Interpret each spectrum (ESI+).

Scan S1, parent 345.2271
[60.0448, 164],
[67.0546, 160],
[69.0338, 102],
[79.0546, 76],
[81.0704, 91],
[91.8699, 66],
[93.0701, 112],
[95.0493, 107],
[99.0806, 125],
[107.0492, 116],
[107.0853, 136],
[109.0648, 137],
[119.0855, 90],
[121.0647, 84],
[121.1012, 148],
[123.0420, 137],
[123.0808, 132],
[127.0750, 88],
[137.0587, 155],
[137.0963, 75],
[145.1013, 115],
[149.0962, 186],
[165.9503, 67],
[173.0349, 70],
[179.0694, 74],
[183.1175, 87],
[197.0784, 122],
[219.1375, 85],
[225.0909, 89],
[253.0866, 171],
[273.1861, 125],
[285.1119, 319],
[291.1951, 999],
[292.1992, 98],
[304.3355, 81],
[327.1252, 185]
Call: Ion C18H33O6+, likely [M+H]+ of C18H32O6; structure open. RT 3.7 min.
Annotated peaks: 67.0546 C5H7+; 69.0338 C4H5O+; 79.0546 C6H7+; 81.0704 C6H9+; 93.0701 C7H9+; 95.0493 C6H7O+; 99.0806 C6H11O+; 107.0492 C7H7O+; 107.0853 C8H11+; 109.0648 C7H9O+; 119.0855 C9H11+; 121.0647 C8H9O+; 121.1012 C9H13+; 123.0808 C8H11O+; 127.0750 C7H11O2+; 137.0963 C9H13O+; 145.1013 C11H13+; 149.0962 C10H13O+; 179.0694 C10H11O3+; 183.1175 C14H15+; 291.1951 C18H27O3+
Candidates for C18H32O6 [M+H]+, with the chance of each: 0.07 delta14-9-PhytoF, CCC(O)C=CC(O)C1CC(O)C(CCCCCCCC(=O)O)O1; 0.05 FA 18:2+4O, CCC(O)C1CC(O)C(C=CC(O)CCCCCCCC(=O)O)O1; 0.04 delta14-10-PhytoF, CCC(O)C=CC1OC(C(O)CCCCCCCC(=O)O)CC1O; 0.84 none of these

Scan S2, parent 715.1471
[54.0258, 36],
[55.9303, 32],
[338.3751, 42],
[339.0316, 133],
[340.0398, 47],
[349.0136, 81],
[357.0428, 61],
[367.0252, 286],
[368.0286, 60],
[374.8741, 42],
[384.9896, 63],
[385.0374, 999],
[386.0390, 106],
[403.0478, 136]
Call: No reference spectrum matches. Tentative formulas, best first: C20H37N4O20P2+ (score 0.24, explains 88%). RT 3.4 min.

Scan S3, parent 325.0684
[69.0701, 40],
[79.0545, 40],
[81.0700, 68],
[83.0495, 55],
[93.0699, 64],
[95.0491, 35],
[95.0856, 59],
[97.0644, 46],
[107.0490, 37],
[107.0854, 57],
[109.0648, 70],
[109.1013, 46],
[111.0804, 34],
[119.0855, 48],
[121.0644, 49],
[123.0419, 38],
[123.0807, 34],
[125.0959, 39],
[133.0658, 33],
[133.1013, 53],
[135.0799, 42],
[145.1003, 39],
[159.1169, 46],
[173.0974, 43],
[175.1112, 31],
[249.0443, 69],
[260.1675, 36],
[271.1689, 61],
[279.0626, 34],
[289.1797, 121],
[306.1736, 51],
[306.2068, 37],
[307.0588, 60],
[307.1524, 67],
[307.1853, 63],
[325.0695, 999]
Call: Best ion formula, uncertain: C16H14NaO6+. RT 3.4 min.

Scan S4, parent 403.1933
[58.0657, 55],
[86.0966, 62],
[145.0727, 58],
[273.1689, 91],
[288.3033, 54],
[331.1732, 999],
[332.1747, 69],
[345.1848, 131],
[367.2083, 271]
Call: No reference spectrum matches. No confident formula. Small ions: 86.0966 C5H12N+, 58.0657 C3H8N+. RT 3.7 min.

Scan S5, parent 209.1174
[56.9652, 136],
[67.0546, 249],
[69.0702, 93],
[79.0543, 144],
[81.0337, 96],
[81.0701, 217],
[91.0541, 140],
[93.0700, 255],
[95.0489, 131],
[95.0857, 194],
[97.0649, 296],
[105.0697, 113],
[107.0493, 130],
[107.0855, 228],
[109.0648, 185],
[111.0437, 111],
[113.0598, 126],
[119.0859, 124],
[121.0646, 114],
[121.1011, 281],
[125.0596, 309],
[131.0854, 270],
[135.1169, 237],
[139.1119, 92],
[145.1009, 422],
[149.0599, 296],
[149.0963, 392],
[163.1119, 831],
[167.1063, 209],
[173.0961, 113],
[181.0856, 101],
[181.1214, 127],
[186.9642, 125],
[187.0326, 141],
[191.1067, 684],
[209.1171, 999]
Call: [M+H-H2O]+ of C12H18O4; a weak lead is 12-hydroxyjasmonic acid, O=C(O)CC1CCC(=O)C1CC=CCCO or something close to it. RT 3.3 min.
Annotated peaks: 67.0546 C5H7+; 69.0702 C5H9+; 79.0543 C6H7+; 81.0337 C5H5O+; 81.0701 C6H9+; 91.0541 C7H7+; 93.0700 C7H9+; 95.0489 C6H7O+; 95.0857 C7H11+; 97.0649 C6H9O+; 105.0697 C8H9+; 107.0493 C7H7O+; 107.0855 C8H11+; 109.0648 C7H9O+; 111.0437 C6H7O2+; 113.0598 C6H9O2+; 119.0859 C9H11+; 121.0646 C8H9O+; 121.1011 C9H13+; 125.0596 C7H9O2+; 131.0854 C10H11+; 135.1169 C10H15+; 139.1119 C9H15O+; 145.1009 C11H13+; 149.0599 C9H9O2+; 149.0963 C10H13O+; 163.1119 C11H15O+; 167.1063 C10H15O2+; 173.0961 C12H13O+; 181.0856 C10H13O3+; 181.1214 C11H17O2+; 191.1067 C12H15O2+; 209.1171 precursor
Candidates for C12H18O4 [M+H-H2O]+, with the chance of each: 0.22 12-hydroxyjasmonic acid, O=C(O)CC1CCC(=O)C1CC=CCCO; 0.06 4'-hydroxyjasmonic acid, CC(O)C=CCC1C(=O)CCC1CC(=O)O; 0.72 none of these

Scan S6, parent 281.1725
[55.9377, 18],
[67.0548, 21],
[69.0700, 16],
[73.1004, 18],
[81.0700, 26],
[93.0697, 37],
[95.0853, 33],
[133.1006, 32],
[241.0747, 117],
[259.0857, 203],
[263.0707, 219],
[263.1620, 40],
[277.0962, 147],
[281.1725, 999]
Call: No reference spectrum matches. No confident formula. Mass differences fit H2O to 263.1620. Small ions: 95.0853 C7H11+, 81.0700 C6H9+, 69.0700 C5H9+, 67.0548 C5H7+. RT 3.7 min.

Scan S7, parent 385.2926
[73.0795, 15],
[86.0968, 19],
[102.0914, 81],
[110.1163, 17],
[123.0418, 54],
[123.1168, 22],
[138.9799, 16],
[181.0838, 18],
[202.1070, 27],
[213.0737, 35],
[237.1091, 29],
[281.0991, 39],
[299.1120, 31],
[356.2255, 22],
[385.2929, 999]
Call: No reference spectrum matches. No confident formula. Small ions: 123.1168 C9H15+, 102.0914 C5H12NO+, 86.0968 C5H12N+. Possible markers: 86.0968 (leucine or isoleucine immonium). RT 3.7 min.

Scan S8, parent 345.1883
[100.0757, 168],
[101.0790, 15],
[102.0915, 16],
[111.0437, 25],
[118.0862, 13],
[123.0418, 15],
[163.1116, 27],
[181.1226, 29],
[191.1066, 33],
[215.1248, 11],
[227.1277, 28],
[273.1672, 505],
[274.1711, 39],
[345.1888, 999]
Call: Tentatively CCCCOCCOCCOCCOCCOCCC(=O)O (C15H30O7, [M+Na]+). RT 3.4 min.
Annotated peaks: 111.0437 C6H7O2+; 163.1116 C11H15O+; 181.1226 C11H17O2+; 191.1066 C12H15O2+; 227.1277 C12H19O4+; 273.1672 C12H26NaO5+; 345.1888 precursor
Candidates for C15H30O7 [M+Na]+, with the chance of each: 0.67 CCCCOCCOCCOCCOCCOCCC(=O)O; 0.33 none of these

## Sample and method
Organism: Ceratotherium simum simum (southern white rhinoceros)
Acquired on: Q Exactive
Sex: female
Latitude and longitude as deposited: 32.88 N, 117.23 W
Material: feces
Setting: zoo
Extract: methanol-water (1:1)
Health: healthy
Method: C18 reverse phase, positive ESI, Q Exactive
Dataset: SD Zoo - Rhino fecal samples 2019
